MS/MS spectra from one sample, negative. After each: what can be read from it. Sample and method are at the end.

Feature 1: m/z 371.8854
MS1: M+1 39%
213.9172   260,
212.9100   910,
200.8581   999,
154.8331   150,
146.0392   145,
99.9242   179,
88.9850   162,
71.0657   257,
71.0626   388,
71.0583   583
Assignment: Likely inorganic or metal-containing ion. Eluted at 2.5 min. Energy setting: 21.5.

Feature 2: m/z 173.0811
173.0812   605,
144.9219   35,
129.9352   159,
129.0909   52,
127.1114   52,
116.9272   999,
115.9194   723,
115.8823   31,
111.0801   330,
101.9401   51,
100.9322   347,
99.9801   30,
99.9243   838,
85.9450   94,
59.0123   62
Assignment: Likely inorganic or metal-containing ion. Eluted at 2.5 min. Energy setting: 21.5.

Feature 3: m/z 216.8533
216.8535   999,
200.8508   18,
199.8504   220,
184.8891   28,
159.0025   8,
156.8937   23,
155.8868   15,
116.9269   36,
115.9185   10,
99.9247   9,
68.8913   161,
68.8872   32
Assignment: Likely inorganic or metal-containing ion. Eluted at 2.5 min. Energy setting: 21.5.

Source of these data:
Source: Solanum lycopersicum
Mass spectrometer: Thermo Q Exactive Plus Orbitrap
Preparation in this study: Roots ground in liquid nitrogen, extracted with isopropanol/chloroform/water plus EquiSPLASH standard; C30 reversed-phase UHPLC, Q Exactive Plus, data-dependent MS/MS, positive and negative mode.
Strain: Moneymaker
Treatment: control (no waterlogging)
Method: C30 reversed phase, negative mode
Material: roots
Extract: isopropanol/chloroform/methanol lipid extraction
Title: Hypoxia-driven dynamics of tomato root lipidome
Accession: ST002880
